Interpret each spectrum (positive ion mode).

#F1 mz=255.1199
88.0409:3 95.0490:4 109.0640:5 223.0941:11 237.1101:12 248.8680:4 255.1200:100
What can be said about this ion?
Tentative composition C11H20NaO5+. Retention time: 60 s.
Peak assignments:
95.0490: C6H7O+
109.0640: C7H9O+
223.0941: C10H16NaO4+ loss of CH4O
237.1101: C11H18NaO4+ loss of H2O
255.1200: C11H20NaO5+ (precursor)

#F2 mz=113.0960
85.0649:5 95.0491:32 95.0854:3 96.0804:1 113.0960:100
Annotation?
C7H13O+; most likely C7H12O as [M+H]+. No structure assigned. Retention time: 67 s.

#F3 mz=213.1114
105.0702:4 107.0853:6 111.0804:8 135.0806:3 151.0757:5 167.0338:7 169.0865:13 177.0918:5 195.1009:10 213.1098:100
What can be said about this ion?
Mass differences fit H2O to 195.1009. Formula candidates: C11H17O4+ 0.84. Top candidate: [M+H]+ of C11H16O4. Assuming C11H17O4+: fragment formulas: 195.1009 C11H15O3+, 177.0918 C11H13O2+, 169.0865 C9H13O3+, 151.0757 C9H11O2+, 135.0806 C9H11O+, 111.0804 C7H11O+, 107.0853 C8H11+, 105.0702 C8H9+. Retention time: 74 s.

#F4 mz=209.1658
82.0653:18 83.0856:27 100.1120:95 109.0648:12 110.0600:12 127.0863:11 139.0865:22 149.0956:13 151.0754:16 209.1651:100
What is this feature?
C12H21N2O+; most likely C12H20N2O as [M+H]+. No structure assigned. Retention time: 75 s.
Peak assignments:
82.0653: C5H8N+
83.0856: C6H11+
100.1120: C6H14N+
109.0648: C7H9O+
110.0600: C6H8NO+ loss of C6H13N
127.0863: C6H11N2O+ loss of C6H10
139.0865: C7H11N2O+ loss of C5H10
149.0956: C10H13O+ loss of C2H8N2
209.1651: C12H21N2O+ (precursor)

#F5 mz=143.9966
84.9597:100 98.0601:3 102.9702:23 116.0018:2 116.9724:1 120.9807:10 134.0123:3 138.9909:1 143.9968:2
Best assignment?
Probably not a sample metabolite as such: calcium adduct ion, CaC4H5N2Na+. Retention time: 76 s.

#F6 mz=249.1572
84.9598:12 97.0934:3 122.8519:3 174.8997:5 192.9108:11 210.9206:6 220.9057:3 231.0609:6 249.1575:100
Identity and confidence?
Ion formula C12H22N2NaO2+; adduct and structure open. This ion alone may not settle the call. Retention time: 84 s.

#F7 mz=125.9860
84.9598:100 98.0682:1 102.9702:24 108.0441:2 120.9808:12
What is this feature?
Probably not a sample metabolite as such: calcium adduct ion, CaC3H4NO2+. Retention time: 87 s.

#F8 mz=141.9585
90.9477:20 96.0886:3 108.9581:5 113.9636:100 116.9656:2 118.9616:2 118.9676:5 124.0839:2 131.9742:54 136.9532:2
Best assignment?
Likely inorganic or metal-containing ion. Retention time: 87 s.

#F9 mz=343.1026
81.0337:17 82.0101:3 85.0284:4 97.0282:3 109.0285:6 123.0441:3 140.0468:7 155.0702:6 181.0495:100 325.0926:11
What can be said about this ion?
[M+H-H2O]+ of C15H20O10; a weak lead is COc1cc(C(=O)OCC2OC(O)C(O)C(O)C2O)cc(OC)c1O or something close to it. Likely class: Tannins. Retention time: 99 s.
Structure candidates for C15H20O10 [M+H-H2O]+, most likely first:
59% COc1cc(C(=O)OCC2OC(O)C(O)C(O)C2O)cc(OC)c1O
5% Benzoic acid + 1O, 2MeO, O-Hex, COc1cc(C(=O)OC2OC(CO)C(O)C(O)C2O)cc(OC)c1O
36% none of these
Peak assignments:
81.0337: C5H5O+
85.0284: C4H5O2+
109.0285: C6H5O2+
155.0702: C8H11O3+
181.0495: C9H9O4+
325.0926: C15H17O8+ loss of H2O

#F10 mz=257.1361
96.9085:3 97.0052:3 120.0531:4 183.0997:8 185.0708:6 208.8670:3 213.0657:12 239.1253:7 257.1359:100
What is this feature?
Ion formula C11H22NaO5+; adduct and structure open. A better scan would help confirm this. Retention time: 101 s.

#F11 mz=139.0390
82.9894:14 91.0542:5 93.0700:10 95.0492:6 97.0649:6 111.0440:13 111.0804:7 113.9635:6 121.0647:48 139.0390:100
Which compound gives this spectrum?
Ion formula C7H7O3+; adduct and structure open. Retention time: 102 s.

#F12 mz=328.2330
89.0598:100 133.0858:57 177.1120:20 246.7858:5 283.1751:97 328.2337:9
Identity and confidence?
Tentatively CCOCCOCCOCCOCCOCCOCCO (C14H30O7, [M+NH4]+). Likely class: Organooxygen compounds. Retention time: 104 s.
Structure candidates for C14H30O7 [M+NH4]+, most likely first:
63% CCOCCOCCOCCOCCOCCOCCO
37% none of these
Peak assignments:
89.0598: C4H9O2+
133.0858: C6H13O3+
177.1120: C8H17O4+
283.1751: C12H27O7+ loss of C2H7N
328.2337: C14H34NO7+ (precursor)

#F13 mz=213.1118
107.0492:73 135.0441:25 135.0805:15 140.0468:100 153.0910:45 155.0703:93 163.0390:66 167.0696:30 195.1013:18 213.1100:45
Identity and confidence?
Tentative composition C11H17O4+. Likely class: Phenols. A better scan would help confirm this. Retention time: 111 s.
Peak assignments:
107.0492: C7H7O+
135.0441: C8H7O2+ loss of C3H10O2
135.0805: C9H11O+ loss of C2H6O3
140.0468: C7H8O3+•
153.0910: C9H13O2+ loss of C2H4O2
155.0703: C8H11O3+ loss of C3H6O
167.0696: C9H11O3+ loss of C2H6O
195.1013: C11H15O3+ loss of H2O
213.1100: C11H17O4+ (precursor)

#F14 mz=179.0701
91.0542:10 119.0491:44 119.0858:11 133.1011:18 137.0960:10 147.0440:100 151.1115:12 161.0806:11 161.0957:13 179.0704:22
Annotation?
[M+H]+ of C10H10O3; a weak lead is Methyl 4-hydroxycinnamate, COC(=O)C=Cc1ccc(O)cc1 or something close to it. Retention time: 113 s.
Structure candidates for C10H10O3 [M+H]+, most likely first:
34% Methyl 4-hydroxycinnamate, COC(=O)C=Cc1ccc(O)cc1
7% Coniferyl aldehyde, COc1cc(C=CC=O)ccc1O
59% none of these
Peak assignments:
91.0542: C7H7+ loss of C3H4O3
119.0491: C8H7O+ loss of C2H4O2
147.0440: C9H7O2+ loss of CH4O
179.0704: C10H11O3+ (precursor)

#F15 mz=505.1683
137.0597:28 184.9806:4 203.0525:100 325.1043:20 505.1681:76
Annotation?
[M+Na]+ of C23H30O11; a weak lead is Hovetrichoside A, COc1cc(C(CO)C(OC2OC(CO)C(O)C(O)C2O)c2ccc(O)c(OC)c2)ccc1O or something close to it. Retention time: 115 s.
Structure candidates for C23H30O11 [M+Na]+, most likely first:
61% Hovetrichoside A, COc1cc(C(CO)C(OC2OC(CO)C(O)C(O)C2O)c2ccc(O)c(OC)c2)ccc1O
39% none of these
Peak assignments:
137.0597: C8H9O2+
203.0525: C6H12NaO6+
325.1043: C17H18NaO5+
505.1681: C23H30NaO11+ (precursor)

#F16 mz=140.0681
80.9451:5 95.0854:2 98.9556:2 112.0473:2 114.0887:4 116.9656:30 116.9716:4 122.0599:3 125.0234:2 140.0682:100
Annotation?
Likely inorganic or metal-containing ion. Retention time: 119 s.

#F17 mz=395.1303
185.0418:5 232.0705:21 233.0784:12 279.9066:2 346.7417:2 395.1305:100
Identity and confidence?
[M+Na]+ of C17H24O9; a weak lead is Syringin, COc1cc(C=CCO)cc(OC)c1OC1OC(CO)C(O)C(O)C1O or something close to it. Retention time: 121 s.
Structure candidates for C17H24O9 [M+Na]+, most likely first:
41% Syringin, COc1cc(C=CCO)cc(OC)c1OC1OC(CO)C(O)C(O)C1O
10% COc1cc(C=CCO)cc(CO)c1OC1OC(CO)C(O)C(O)C1O
10% COc1cc(C=CCO)c(OC)c(OC2OC(CO)C(O)C(O)C2O)c1
3% COc1cc(C=CCO)cc(OC2OC(CO)C(O)C(O)C2O)c1OC (in silico)
36% none of these
Peak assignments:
185.0418: C6H10NaO5+
232.0705: C11H13NaO4+•
233.0784: C11H14NaO4+
395.1305: C17H24NaO9+ (precursor)

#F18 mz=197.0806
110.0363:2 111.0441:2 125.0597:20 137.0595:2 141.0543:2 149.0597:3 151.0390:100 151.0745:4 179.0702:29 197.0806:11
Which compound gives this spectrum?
Tentatively beta-Hydroxypropiovanillone, COc1cc(C(=O)CCO)ccc1O (C10H12O4, [M+H]+). Retention time: 123 s.
Structure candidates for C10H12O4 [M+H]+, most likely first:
59% beta-Hydroxypropiovanillone, COc1cc(C(=O)CCO)ccc1O
3% 3-hydroxy-1-(3-hydroxy-4-methoxyphenyl)propan-1-one, COc1ccc(C(=O)CCO)cc1O
38% none of these
Peak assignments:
125.0597: C7H9O2+ loss of C3H4O2
151.0390: C8H7O3+ loss of C2H6O
151.0745: C9H11O2+ loss of CH2O2
179.0702: C10H11O3+ loss of H2O
197.0806: C10H13O4+ (precursor)

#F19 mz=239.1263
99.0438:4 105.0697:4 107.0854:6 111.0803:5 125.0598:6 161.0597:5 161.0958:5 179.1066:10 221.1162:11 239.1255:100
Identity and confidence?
C11H20NaO4+; most likely C11H20O4 as [M+Na]+. No structure assigned. A better scan would help confirm this. Retention time: 127 s.
Peak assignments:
99.0438: C5H7O2+
105.0697: C8H9+
107.0854: C8H11+
111.0803: C7H11O+
125.0598: C7H9O2+
161.0958: C11H13O+ loss of H7NaO3
179.1066: C11H15O2+ loss of H5NaO2
239.1255: C11H20NaO4+ (precursor)

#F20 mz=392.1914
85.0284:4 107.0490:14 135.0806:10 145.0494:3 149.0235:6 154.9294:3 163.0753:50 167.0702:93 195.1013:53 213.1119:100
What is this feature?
[M+NH4]+ of C17H26O9; a weak lead is Dihydrosyringin, COc1cc(CCCO)cc(OC)c1OC1OC(CO)C(O)C(O)C1O or something close to it. Likely class: Organooxygen compounds. Retention time: 127 s.
Structure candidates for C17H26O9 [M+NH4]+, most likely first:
61% Dihydrosyringin, COc1cc(CCCO)cc(OC)c1OC1OC(CO)C(O)C(O)C1O
39% none of these
Peak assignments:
85.0284: C4H5O2+
107.0490: C7H7O+
135.0806: C9H11O+
149.0235: C8H5O3+
163.0753: C10H11O2+
167.0702: C9H11O3+
195.1013: C11H15O3+
213.1119: C11H17O4+

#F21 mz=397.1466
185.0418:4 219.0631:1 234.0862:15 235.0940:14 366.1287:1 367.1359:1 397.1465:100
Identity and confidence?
[M+Na]+ of C17H26O9; a weak lead is Dihydrosyringin, COc1cc(CCCO)cc(OC)c1OC1OC(CO)C(O)C(O)C1O or something close to it. Likely class: Organooxygen compounds. Retention time: 128 s.
Structure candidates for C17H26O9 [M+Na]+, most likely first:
54% Dihydrosyringin, COc1cc(CCCO)cc(OC)c1OC1OC(CO)C(O)C(O)C1O
46% none of these
Peak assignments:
185.0418: C6H10NaO5+
219.0631: C10H12NaO4+
234.0862: C11H15NaO4+•
235.0940: C11H16NaO4+
367.1359: C16H24NaO8+ loss of CH2O
397.1465: C17H26NaO9+ (precursor)

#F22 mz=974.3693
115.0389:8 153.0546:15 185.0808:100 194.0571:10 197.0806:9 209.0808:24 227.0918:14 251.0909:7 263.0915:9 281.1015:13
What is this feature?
Tentative composition C40H64NO26+. Retention time: 130 s.
Peak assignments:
115.0389: C5H7O3+
153.0546: C8H9O3+
185.0808: C9H13O4+
197.0806: C10H13O4+
209.0808: C11H13O4+
227.0918: C11H15O5+
251.0909: C13H15O5+
263.0915: C14H15O5+
281.1015: C14H17O6+

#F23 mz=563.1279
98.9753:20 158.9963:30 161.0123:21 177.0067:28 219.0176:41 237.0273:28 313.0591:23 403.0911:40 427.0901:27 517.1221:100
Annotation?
Mass differences fit CH2O2 to 517.1221. Retention time: 132 s.

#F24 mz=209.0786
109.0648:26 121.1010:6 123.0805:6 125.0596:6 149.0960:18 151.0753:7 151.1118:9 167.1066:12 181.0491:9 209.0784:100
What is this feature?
C9H14NaO4+; most likely C9H14O4 as [M+Na]+. No structure assigned. This ion alone may not settle the call. Retention time: 140 s.
Peak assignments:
109.0648: C7H9O+
123.0805: C8H11O+ loss of CH3NaO3
125.0596: C7H9O2+ loss of C2H5NaO2
151.0753: C9H11O2+ loss of H3NaO2
209.0784: C9H14NaO4+ (precursor)

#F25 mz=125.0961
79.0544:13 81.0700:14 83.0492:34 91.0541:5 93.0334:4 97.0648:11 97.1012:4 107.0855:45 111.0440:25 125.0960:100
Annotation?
C8H13O+; most likely C8H12O as [M+H]+. No structure assigned. Likely class: Organooxygen compounds. Retention time: 141 s.
Structure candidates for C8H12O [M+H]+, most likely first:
3% 2,4-dimethylcyclohex-2-en-1-one, CC1=CC(C)CCC1=O
3% 3,4-dimethylcyclohex-2-en-1-one, CC1=CC(=O)CCC1C
3% 1-(5-methylcyclopenten-1-yl)ethanone, CC(=O)C1=CCCC1C
3% 2,3-Dimethyl-2-cyclohexen-1-one, CC1=C(C)C(=O)CCC1
88% none of these
Peak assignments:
79.0544: C6H7+ loss of C2H6O
81.0700: C6H9+ loss of C2H4O
83.0492: C5H7O+ loss of C3H6
91.0541: C7H7+ loss of CH6O
97.0648: C6H9O+ loss of C2H4
97.1012: C7H13+ loss of CO
107.0855: C8H11+ loss of H2O
125.0960: C8H13O+ (precursor)

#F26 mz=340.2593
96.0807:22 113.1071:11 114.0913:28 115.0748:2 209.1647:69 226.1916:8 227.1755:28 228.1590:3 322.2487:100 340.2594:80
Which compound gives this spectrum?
Likely O=C1CCCCCNC(=O)CCCCCNC(=O)CCCCCN1 (C18H33N3O3, [M+H]+). Likely class: Lactams. Retention time: 143 s.
Structure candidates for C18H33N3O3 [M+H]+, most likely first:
75% O=C1CCCCCNC(=O)CCCCCNC(=O)CCCCCN1
25% none of these
Peak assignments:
96.0807: C6H10N+
113.1071: C6H13N2+
114.0913: C6H12NO+
209.1647: C12H21N2O+
226.1916: C12H24N3O+
227.1755: C12H23N2O2+
322.2487: C18H32N3O2+ loss of H2O
340.2594: C18H34N3O3+ (precursor)

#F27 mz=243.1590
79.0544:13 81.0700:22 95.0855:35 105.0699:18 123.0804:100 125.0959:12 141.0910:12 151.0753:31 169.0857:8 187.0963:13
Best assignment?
C13H23O4+; most likely C13H22O4 as [M+H]+. No structure assigned. Retention time: 143 s.
Peak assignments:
79.0544: C6H7+
81.0700: C6H9+
95.0855: C7H11+
105.0699: C8H9+
123.0804: C8H11O+
125.0959: C8H13O+
141.0910: C8H13O2+
169.0857: C9H13O3+ loss of C4H10O
187.0963: C9H15O4+ loss of C4H8

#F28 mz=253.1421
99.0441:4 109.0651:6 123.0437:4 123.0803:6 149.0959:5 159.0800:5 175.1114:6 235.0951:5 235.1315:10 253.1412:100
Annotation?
Mass differences fit H2O to 235.1315. Low-mass fragments fit 149.0959 C10H13O+, 123.0803 C8H11O+, 123.0437 C7H7O2+, 109.0651 C7H9O+, 99.0441 C5H7O2+. Retention time: 144 s.

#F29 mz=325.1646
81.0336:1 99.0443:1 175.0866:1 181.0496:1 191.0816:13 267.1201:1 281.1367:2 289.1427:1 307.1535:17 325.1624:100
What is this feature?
Likely metal adduct ion. Retention time: 144 s.

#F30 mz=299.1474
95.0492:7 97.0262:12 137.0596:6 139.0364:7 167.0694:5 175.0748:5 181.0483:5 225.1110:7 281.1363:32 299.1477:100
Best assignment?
Tentative composition C13H24NaO6+. A better scan would help confirm this. Retention time: 146 s.
Peak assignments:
95.0492: C6H7O+
97.0262: C3H6NaO2+
137.0596: C8H9O2+
139.0364: C5H8NaO3+
175.0748: C11H11O2+
281.1363: C13H22NaO5+ loss of H2O
299.1477: C13H24NaO6+ (precursor)

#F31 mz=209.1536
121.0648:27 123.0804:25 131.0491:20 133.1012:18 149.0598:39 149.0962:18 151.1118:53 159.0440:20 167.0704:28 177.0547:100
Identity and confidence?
Ion formula C13H21O2+; adduct and structure open. Retention time: 147 s.

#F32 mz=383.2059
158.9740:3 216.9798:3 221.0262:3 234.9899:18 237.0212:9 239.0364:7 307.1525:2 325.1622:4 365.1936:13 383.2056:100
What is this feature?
C18H32NaO7+; most likely C18H32O7 as [M+Na]+. No structure assigned. Retention time: 153 s.

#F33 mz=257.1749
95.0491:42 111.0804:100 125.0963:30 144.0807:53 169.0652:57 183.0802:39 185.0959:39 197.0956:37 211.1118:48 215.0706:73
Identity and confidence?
Ion formula C14H25O4+; adduct and structure open. A better scan would help confirm this. Retention time: 153 s.

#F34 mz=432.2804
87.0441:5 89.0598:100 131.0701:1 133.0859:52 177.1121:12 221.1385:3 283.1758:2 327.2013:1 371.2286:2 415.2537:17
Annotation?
Likely Nonaethylene glycol, OCCOCCOCCOCCOCCOCCOCCOCCOCCO (C18H38O10, [M+NH4]+). Likely class: Organooxygen compounds. Retention time: 154 s.
Structure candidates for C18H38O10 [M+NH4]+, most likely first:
88% Nonaethylene glycol, OCCOCCOCCOCCOCCOCCOCCOCCOCCO
12% none of these
Peak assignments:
87.0441: C4H7O2+
89.0598: C4H9O2+
133.0859: C6H13O3+
177.1121: C8H17O4+
415.2537: C18H39O10+ loss of NH3

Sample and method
Source given for the study: Homo sapiens
MS platform: Q Exactive
Study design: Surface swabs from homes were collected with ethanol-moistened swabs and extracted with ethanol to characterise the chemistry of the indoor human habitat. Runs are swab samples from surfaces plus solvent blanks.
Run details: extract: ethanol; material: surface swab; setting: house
Dataset: Homechem LCMS data
Tags: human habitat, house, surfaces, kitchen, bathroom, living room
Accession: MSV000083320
